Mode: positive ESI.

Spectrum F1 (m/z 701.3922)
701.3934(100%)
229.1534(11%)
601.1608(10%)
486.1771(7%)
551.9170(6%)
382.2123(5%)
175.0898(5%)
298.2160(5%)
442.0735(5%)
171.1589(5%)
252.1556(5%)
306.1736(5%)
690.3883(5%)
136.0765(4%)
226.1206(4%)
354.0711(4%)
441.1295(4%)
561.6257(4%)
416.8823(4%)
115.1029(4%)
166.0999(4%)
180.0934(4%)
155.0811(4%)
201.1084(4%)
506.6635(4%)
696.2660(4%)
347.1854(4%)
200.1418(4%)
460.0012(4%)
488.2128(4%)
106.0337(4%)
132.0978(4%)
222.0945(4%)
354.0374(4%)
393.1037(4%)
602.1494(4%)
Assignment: Best ion formula, uncertain: C30H62NaO16+. A better scan would help confirm this. Elutes at 4.3 min.

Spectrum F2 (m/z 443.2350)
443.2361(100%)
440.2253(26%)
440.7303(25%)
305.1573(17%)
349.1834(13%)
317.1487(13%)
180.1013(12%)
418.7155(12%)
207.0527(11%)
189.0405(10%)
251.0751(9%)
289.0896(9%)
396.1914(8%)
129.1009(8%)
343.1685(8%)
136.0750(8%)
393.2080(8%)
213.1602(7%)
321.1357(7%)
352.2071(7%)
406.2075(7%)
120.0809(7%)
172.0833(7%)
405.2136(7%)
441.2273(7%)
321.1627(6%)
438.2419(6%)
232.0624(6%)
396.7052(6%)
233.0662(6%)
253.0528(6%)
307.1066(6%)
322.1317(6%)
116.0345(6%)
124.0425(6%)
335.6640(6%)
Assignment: By mass alone: 120.0809 C8H10N+, 116.0345 C4H6NO3+. Commonly read as 120.0809 (phenylalanine immonium), though other structures fit. No confident formula. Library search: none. Elutes at 4.4 min.

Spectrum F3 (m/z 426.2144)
180.1017(100%) C10H14NO2+
426.2151(27%) C22H28N5O4+ (precursor)
124.0748(24%) C7H10NO+
181.1051(19%)
303.1701(12%) C17H23N2O3+ (loss of C5H5N3O)
275.1359(9%)
111.0447(8%)
201.1231(7%) C9H17N2O3+
260.1051(6%) C18H14NO+ (loss of C4H14N4O3)
424.2022(6%)
423.2060(6%)
251.0773(5%) C10H11N4O4+ (loss of C12H17N)
110.0708(5%) C5H8N3+
391.1910(5%)
420.2250(5%)
365.1511(5%)
302.1664(5%)
289.1563(5%)
298.1027(5%)
401.6917(5%)
281.1480(4%) C14H21N2O4+ (loss of C8H7N3)
393.2139(4%)
88.0706(4%)
120.0822(4%)
147.1092(4%)
299.1009(4%)
309.0882(4%)
152.0661(4%)
189.0567(4%)
155.0687(4%)
195.0858(4%)
304.1441(4%)
408.0456(4%)
177.1165(4%)
239.0392(3%)
346.1639(3%)
Assignment: Best ion formula, uncertain: C22H28N5O4+. Elutes at 4.5 min.
Chance of each structure for C22H27N5O4 [M+H]+: Losoxantrone, O=C1c2c(O)cccc2-c2nn(CCNCCO)c3ccc(NCCNCCO)c1c23 0.22; other 0.78

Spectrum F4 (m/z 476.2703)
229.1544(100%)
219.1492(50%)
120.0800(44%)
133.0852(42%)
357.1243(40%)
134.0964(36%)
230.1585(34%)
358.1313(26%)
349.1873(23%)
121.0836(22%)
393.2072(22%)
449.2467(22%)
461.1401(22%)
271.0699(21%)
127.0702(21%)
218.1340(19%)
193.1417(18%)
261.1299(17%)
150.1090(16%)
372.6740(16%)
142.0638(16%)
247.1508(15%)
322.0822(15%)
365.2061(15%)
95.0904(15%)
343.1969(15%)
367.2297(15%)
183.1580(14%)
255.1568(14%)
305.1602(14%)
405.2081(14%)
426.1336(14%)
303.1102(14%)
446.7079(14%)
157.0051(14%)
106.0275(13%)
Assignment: By mass alone: 142.0638 C10H8N+, 134.0964 C9H12N+, 120.0800 C8H10N+. Commonly read as 120.0800 (phenylalanine immonium), though other structures fit. No confident formula. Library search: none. Elutes at 4.6 min.

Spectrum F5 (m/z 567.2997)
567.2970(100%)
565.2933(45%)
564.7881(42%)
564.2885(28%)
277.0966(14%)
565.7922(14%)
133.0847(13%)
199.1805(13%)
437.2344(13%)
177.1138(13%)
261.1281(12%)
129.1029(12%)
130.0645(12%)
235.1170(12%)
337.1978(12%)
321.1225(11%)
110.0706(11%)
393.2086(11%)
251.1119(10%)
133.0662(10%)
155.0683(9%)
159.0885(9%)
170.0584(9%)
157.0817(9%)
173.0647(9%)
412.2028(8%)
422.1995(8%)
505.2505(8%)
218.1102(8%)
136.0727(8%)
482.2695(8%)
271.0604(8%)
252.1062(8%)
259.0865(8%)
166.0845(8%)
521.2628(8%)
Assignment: By mass alone: 130.0645 C9H8N+, 110.0706 C5H8N3+. Commonly read as 130.0645 (indole methylene), 110.0706 (histidine immonium), though other structures fit. No confident formula. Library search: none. Elutes at 4.6 min.

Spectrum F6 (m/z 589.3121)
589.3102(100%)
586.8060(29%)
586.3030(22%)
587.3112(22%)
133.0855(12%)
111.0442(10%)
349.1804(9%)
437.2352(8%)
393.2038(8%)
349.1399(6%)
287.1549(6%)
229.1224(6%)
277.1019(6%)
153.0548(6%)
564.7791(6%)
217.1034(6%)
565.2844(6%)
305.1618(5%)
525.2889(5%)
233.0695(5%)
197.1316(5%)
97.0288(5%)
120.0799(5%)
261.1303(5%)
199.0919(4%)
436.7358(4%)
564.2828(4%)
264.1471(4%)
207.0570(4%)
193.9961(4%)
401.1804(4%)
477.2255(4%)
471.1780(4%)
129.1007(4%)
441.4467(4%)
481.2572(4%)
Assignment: By mass alone: 153.0548 C8H9O3+, 120.0799 C8H10N+, 111.0442 C6H7O2+, 97.0288 C5H5O2+. Commonly read as 120.0799 (phenylalanine immonium), though other structures fit. No confident formula. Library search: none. Elutes at 4.7 min.

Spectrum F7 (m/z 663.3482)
302.1501(100%)
303.1517(24%)
171.1500(22%)
199.1440(20%) C10H19N2O2+
465.2133(19%) C25H29N4O5+ (loss of C10H18N2O2)
136.0754(17%) C8H10NO+
466.2302(10%)
188.0672(9%)
205.0969(8%) C11H13N2O2+
233.1302(8%)
156.0765(7%) C6H10N3O2+
284.1294(7%)
355.1602(7%) C15H23N4O6+
360.1925(6%)
641.8142(6%)
202.1193(6%)
539.2835(6%) C29H39N4O6+ (loss of C6H8N2O)
622.0167(6%)
200.1479(6%)
129.1106(6%)
401.1866(6%) C25H25N2O3+
251.1055(5%) C17H15O2+
144.0680(5%)
533.7861(5%)
619.1948(5%)
261.1704(5%)
373.7913(5%)
599.2761(5%)
359.1216(5%) C18H19N2O6+
256.0747(5%) C18H10NO+
307.9500(5%)
390.1772(5%) C18H24N5O5+
345.1291(5%) C15H17N6O4+
261.1187(5%) C9H17N4O5+
337.2033(5%)
401.1127(5%) C23H17N2O5+
Assignment: Likely formula C35H46N6O7 ([M+H]+, ion C35H47N6O7+). Elutes at 4.7 min.
Chance of each structure for C35H46N6O7 [M+H]+: Tynorphin, CC(C)C(N)C(=O)NC(C(=O)NC(Cc1ccc(O)cc1)C(=O)N1CCCC1C(=O)NC(Cc1c[nH]c2ccccc12)C(=O)O)C(C)C 0.45; other 0.55

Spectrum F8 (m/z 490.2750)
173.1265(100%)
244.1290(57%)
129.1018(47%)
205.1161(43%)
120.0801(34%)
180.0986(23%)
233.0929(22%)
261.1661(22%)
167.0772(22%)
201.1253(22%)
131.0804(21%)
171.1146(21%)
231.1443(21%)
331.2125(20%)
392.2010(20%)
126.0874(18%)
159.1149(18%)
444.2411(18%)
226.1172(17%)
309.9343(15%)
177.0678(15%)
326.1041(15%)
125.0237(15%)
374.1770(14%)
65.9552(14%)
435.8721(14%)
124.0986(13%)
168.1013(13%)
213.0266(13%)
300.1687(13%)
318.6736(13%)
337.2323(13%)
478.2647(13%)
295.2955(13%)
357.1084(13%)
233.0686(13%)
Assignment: By mass alone: 131.0804 C5H11N2O2+, 125.0237 C6H5O3+, 120.0801 C8H10N+. Commonly read as 120.0801 (phenylalanine immonium), though other structures fit. No confident formula. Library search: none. Elutes at 4.8 min.

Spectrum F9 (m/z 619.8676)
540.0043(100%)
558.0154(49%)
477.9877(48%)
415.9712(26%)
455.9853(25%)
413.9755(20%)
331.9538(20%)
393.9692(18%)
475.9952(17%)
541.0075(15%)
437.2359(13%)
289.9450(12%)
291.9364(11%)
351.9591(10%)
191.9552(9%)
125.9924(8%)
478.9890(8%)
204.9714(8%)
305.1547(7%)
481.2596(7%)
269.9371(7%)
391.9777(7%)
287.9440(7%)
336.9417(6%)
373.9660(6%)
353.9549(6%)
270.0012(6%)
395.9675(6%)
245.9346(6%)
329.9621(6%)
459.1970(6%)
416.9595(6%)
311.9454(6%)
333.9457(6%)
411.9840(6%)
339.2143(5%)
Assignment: Likely inorganic or metal-containing ion. Elutes at 4.9 min.

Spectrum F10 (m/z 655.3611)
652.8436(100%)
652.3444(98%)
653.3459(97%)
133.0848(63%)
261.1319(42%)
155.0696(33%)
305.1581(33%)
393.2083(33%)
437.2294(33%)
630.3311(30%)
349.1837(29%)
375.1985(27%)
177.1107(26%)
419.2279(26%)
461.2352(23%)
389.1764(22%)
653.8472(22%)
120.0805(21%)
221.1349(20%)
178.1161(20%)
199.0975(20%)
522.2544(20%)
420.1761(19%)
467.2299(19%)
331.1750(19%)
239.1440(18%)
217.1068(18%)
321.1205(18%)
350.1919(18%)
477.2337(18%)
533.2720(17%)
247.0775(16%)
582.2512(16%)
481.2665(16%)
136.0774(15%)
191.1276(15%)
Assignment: By mass alone: 120.0805 C8H10N+. Commonly read as 120.0805 (phenylalanine immonium), though other structures fit. No confident formula. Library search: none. Elutes at 4.9 min.

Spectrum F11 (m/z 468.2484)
344.1723(100%) C19H24N2O4+•
285.1589(26%) C17H21N2O2+ (loss of C9H13NO3)
343.1631(21%) C19H23N2O4+ (loss of C7H11NO)
345.1754(21%)
286.1640(7%)
271.1437(7%) C16H19N2O2+ (loss of C10H15NO3)
468.2468(6%) C26H34N3O5+ (precursor)
346.1800(4%)
272.1512(4%)
212.1258(2%)
251.0748(2%)
270.1348(2%)
156.0758(2%)
211.1237(2%)
133.0826(2%)
225.1406(2%)
129.1031(2%)
284.1507(2%)
393.2082(2%)
121.0884(2%)
140.0665(2%)
269.1232(2%)
180.1004(2%)
189.0392(2%)
179.0942(2%)
264.2213(2%)
321.1218(2%)
329.1476(2%)
160.0939(1%)
108.0820(1%)
347.0994(1%)
392.1149(1%)
190.0956(1%)
239.1005(1%)
115.0943(1%)
170.0813(1%)
Assignment: Best ion formula, uncertain: C26H34N3O5+. May be an in-source fragment. Elutes at 5.0 min.

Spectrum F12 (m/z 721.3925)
721.3887(100%) C43H53N4O6+ (precursor)
133.0853(28%)
719.3768(16%)
437.2320(16%)
393.2086(15%)
331.1806(11%) C22H23N2O+
111.0405(10%)
525.2870(9%)
177.1113(9%)
718.3843(8%)
155.0692(8%) C8H11O3+
217.1068(8%)
481.2644(7%) C35H33N2+
718.8806(7%)
287.1452(7%) C12H21N3O5+•
349.1809(7%)
719.8812(7%)
136.0773(7%)
215.1445(7%)
666.9672(6%)
482.2680(6%) C32H36NO3+
565.2821(6%) C34H37N4O4+ (loss of C9H16O2)
613.3356(6%) C36H45N4O5+ (loss of C7H8O)
327.1982(6%) C24H25N+•
508.2729(6%)
569.3201(6%) C35H43N3O4+•
106.0284(6%) C6H4NO+
305.1566(6%)
228.1439(6%)
544.2756(5%)
222.9929(5%)
306.1978(5%) C22H26O+•
404.9955(5%)
478.1198(5%)
395.1020(5%) C24H15N2O4+
145.0957(5%) C6H13N2O2+
Assignment: Best ion formula, uncertain: C43H53N4O6+. A better scan would help confirm this. Elutes at 5.0 min.

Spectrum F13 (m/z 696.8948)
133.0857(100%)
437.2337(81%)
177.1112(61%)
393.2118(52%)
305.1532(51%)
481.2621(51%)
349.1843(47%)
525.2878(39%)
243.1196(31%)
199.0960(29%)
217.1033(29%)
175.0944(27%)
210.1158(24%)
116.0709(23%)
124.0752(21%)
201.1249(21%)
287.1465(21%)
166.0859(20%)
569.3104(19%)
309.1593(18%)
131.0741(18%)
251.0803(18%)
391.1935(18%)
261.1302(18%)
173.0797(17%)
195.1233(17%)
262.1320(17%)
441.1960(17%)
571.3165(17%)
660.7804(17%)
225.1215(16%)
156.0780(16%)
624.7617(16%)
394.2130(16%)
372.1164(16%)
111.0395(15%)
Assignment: By mass alone: 133.0857 C6H13O3+, 116.0709 C5H10NO2+. Commonly read as 133.0857 (polyethylene glycol unit), though other structures fit. No confident formula. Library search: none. Elutes at 5.0 min.

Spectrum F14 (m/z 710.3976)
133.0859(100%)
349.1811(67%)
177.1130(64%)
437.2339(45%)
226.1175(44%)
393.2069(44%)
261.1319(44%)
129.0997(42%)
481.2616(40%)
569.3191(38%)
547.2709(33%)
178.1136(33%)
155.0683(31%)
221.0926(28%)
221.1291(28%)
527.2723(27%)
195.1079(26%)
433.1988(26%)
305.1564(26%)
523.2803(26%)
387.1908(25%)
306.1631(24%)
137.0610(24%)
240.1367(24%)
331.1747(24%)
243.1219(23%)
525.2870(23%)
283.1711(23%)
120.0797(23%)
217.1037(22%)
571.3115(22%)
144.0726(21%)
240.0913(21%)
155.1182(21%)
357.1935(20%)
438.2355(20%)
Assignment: By mass alone: 155.1182 C8H15N2O+, 133.0859 C6H13O3+, 120.0797 C8H10N+. Commonly read as 133.0859 (polyethylene glycol unit), 120.0797 (phenylalanine immonium), though other structures fit. No confident formula. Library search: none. Elutes at 5.1 min.

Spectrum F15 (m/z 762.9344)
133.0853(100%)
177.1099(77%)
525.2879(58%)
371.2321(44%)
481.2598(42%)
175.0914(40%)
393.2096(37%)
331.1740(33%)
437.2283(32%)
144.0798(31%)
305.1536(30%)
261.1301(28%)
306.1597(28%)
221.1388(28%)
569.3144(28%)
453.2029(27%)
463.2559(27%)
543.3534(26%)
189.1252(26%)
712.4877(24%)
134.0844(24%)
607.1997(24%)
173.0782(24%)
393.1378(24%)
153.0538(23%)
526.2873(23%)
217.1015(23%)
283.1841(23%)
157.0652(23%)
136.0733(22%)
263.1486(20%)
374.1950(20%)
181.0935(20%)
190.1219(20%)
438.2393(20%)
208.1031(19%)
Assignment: By mass alone: 144.0798 C10H10N+. No confident formula. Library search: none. Elutes at 5.1 min.

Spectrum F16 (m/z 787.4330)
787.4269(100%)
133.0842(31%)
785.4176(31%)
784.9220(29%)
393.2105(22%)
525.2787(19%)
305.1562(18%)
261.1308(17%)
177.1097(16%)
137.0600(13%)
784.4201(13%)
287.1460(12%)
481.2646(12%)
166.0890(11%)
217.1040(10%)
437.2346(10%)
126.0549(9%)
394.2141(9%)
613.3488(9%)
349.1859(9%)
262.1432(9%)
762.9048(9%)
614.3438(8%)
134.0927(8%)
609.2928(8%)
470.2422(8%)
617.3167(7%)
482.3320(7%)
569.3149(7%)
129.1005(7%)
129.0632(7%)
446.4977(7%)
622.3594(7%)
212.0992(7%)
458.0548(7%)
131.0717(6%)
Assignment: By mass alone: 137.0600 C8H9O2+, 126.0549 C6H8NO2+. No confident formula. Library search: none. Elutes at 5.2 min.

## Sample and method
The study covers: Homo sapiens, Rattus norvegicus
Mass spectrometer: maXis
Preparation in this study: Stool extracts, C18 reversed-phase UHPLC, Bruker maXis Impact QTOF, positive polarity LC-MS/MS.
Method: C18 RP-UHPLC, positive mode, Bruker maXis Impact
Material: stool
Dataset: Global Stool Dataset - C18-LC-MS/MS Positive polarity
